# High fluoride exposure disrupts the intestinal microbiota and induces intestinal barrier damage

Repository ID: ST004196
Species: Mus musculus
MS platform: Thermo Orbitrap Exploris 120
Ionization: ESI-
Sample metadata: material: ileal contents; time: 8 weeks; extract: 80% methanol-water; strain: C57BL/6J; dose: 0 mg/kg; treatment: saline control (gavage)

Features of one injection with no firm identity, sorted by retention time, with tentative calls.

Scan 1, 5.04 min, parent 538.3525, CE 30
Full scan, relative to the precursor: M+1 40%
147.0445:1[C9H7O2-] 152.9957:6 164.0714:14[C9H10NO2-] 260.1101:1 390.2989:2 402.3034:1 437.2655:1 451.2828:1 493.2104:1 538.3527:100[precursor]
Result: [M-H]- of C33H49NO5; probably Phenylalanine conjugated chenodeoxycholic acid, CC(CCC(=O)NC(Cc1ccccc1)C(=O)O)C1CCC2C3C(O)CC4CC(O)CCC4(C)C3CCC12C or a near isomer. Estimated probability 0.82.
Chance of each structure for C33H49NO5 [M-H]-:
  CC(CCC(=O)NC(CC(=O)O)c1ccccc1)C1CCC2C3C(O)CC4CC(O)CCC4(C)C3CCC12C 0.10
  Phe-DCA, CC(CCC(=O)NC(Cc1ccccc1)C(=O)O)C1CCC2C3CCC4CC(O)CCC4(C)C3CC(O)C12C 0.07
  Phenylalanine conjugated chenodeoxycholic acid, CC(CCC(=O)NC(Cc1ccccc1)C(=O)O)C1CCC2C3C(O)CC4CC(O)CCC4(C)C3CCC12C 0.05
  not listed 0.78

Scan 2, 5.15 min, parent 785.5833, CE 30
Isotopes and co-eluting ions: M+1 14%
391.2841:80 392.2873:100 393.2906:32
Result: The ion is C48H79O8-. The selected precursor is its M+2 isotope peak.

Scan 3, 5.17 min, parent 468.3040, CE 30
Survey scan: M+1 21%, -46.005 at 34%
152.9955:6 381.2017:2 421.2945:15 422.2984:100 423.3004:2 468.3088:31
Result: Ion formula probably C26H43O7-. The selected precursor is its M+1 isotope peak.

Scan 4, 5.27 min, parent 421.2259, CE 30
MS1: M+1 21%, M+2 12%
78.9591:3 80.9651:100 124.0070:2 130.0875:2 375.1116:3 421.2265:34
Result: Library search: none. Ranked ion formulas (unconfirmed): C20H37O7S- 0.37.

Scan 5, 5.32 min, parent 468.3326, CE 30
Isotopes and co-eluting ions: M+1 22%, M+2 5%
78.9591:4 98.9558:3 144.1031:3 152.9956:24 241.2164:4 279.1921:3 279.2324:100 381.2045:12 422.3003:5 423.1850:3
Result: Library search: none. Ranked ion formulas (unconfirmed): C26H46NO6- 0.55. If C26H46NO6-: main product ions: 279.2324 C18H31O2-, 241.2164 C15H29O2-.

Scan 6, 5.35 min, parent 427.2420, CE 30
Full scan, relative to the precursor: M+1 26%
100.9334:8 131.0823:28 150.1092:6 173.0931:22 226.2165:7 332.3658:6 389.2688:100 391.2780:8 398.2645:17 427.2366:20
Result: Ion formula probably C24H38ClO4-. The selected precursor is its M+2 isotope peak. Estimated probability 0.53.

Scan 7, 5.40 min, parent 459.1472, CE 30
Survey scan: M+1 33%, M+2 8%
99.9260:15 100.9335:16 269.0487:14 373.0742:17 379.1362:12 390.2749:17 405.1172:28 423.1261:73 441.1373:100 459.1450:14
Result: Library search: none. Ranked ion formulas (unconfirmed): C22H21F2N4O5- 0.16. Mass differences fit H2O to 441.1373, 2 H2O to 423.1261.

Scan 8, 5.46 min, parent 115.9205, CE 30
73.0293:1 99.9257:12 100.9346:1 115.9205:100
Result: Likely inorganic or metal-containing ion. A better scan would help confirm this. Estimated probability 0.78.
